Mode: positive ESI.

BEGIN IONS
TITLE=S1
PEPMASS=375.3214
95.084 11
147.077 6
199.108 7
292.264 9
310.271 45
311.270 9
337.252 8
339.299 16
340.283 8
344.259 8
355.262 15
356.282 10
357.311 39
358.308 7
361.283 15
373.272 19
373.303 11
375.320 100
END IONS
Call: Mass differences fit H2O to 357.311, H2O + NH3 to 340.283, 2 H2O to 339.299. Observed at 5.2 min.

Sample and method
Organism or sample type: Mus musculus
Acquired on: maXis
Preparation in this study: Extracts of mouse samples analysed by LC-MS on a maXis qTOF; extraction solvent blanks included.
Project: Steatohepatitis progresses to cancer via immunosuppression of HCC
Keywords: HCC, NAFLD, NASH
